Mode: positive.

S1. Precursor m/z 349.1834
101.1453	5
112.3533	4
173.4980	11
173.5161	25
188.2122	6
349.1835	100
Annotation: Ion formula C14H30NaO8+; adduct and structure open. This ion alone may not settle the call. It comes off at 6.7 min.

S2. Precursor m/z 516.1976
150.0547	30	C8H8NO2+
152.0703	35	C8H10NO2+
159.0914	28	C10H11N2+
163.0863	37	C9H11N2O+
207.0762	24	C10H11N2O3+
249.1020	47	C16H13N2O+
263.1178	49	C17H15N2O+
275.1180	100	C18H15N2O+
281.1285	91	C17H17N2O2+
292.1444	75	C18H18N3O+
293.1294	29
310.1552	49	C20H22O3+•
314.1236	42
343.1507	40	C18H21N3O4+•
387.1401	64	C19H21N3O6+•
429.1663	26
443.1814	64
455.1800	25	C24H27N2O7+
Annotation: Likely formula C25H29N3O9 ([M+H]+, ion C25H30N3O9+). It comes off at 6.7 min.
Ranked candidates for C25H29N3O9 [M+H]+: Cc1ncc(COC2OC(CO)C(O)C(O)C2O)c(C2NC(C(=O)O)Cc3c2[nH]c2ccccc32)c1O (in silico), p=0.21; none of these, p=0.79

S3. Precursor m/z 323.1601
99.9145	5
145.0281	45	C9H5O2+
161.0600	8	C10H9O2+
177.0543	100	C10H9O3+
231.0812	8
243.0335	6
259.0739	7
263.1078	9
276.0779	7
291.1019	15
Annotation: Likely formula C16H22N2O5 ([M+H]+, ion C16H23N2O5+). It comes off at 6.7 min.

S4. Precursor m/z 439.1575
95.0094	3	C3H4NaO2+
113.0206	4	C3H6NaO3+
162.0217	3
179.0484	2	C13H7O+
185.0413	11	C6H10NaO5+
201.0361	6	C6H10NaO6+
202.0595	14	C10H11NaO3+•
203.0509	4
214.0529	3
259.0792	6
277.1039	5	C13H18NaO5+
439.1576	100	C19H28NaO10+ (precursor)
Annotation: Tentatively COc1cc(C=CCO)ccc1OC(CO)COC1OC(CO)C(O)C(O)C1O or a related isomer (C19H28O10, [M+Na]+). It comes off at 6.7 min.
Ranked candidates for C19H28O10 [M+Na]+: COc1cc(C=CCO)ccc1OC(CO)COC1OC(CO)C(O)C(O)C1O, p=0.41; none of these, p=0.59

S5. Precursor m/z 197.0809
91.0537	2
95.0492	2
108.0202	3
109.0281	1
110.0356	2
111.0440	3
119.0491	2
125.0589	2
141.0543	9	C7H9O3+
149.0594	3
151.0388	100	C8H7O3+
151.0752	2
180.0292	1
Annotation: [M+H]+ of C10H12O4; best candidate, uncertain: beta-Hydroxypropiovanillone, COc1cc(C(=O)CCO)ccc1O. Class: Organooxygen compounds. It comes off at 6.7 min.
Ranked candidates for C10H12O4 [M+H]+: beta-Hydroxypropiovanillone, COc1cc(C(=O)CCO)ccc1O, p=0.56; 3-hydroxy-1-(3-hydroxy-4-methoxyphenyl)propan-1-one, COc1ccc(C(=O)CCO)cc1O, p=0.03; none of these, p=0.41

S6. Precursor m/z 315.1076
81.0332	7	C5H5O+
107.0487	100	C7H7O+
135.0436	14	C8H7O2+
153.0545	11	C8H9O3+
171.8514	3
174.9300	3
179.8824	4
243.1383	4
294.7198	3
Annotation: Likely formula C14H18O8 ([M+H]+, ion C14H19O8+). It comes off at 6.6 min.

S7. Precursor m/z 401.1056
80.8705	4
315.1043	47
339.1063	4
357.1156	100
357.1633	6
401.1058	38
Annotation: Ion formula C15H22NaO11+; adduct and structure open. It comes off at 6.6 min.

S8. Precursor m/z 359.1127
210.0672	30	C14H10O2+•
213.0909	24	C14H13O2+
221.0593	38	C15H9O2+
225.0907	57	C15H13O2+
229.1625	26
235.0752	30	C16H11O2+
238.0624	22	C15H10O3+•
241.0854	27	C15H13O3+
249.0545	41	C16H9O3+
251.0705	36
253.0856	59	C16H13O3+
255.1014	30	C16H15O3+
263.0698	30	C17H11O3+
269.0807	51	C16H13O4+
277.0495	23	C17H9O4+
281.0809	100
291.0652	29	C18H11O4+
309.0755	28	C18H13O5+
Annotation: Likely formula C19H18O7 ([M+H]+, ion C19H19O7+). It comes off at 6.6 min.

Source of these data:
Species: Sorghum bicolor
MS platform: Orbitrap Fusion
Study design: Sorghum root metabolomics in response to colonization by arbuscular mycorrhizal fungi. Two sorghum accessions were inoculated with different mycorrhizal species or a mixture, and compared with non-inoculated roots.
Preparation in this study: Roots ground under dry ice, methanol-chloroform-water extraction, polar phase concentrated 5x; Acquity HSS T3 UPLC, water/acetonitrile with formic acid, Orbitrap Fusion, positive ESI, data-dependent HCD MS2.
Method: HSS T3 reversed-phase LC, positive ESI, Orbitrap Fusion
Strain: accession PI29
Material: root
Title: Sorghum Root Metabolomics
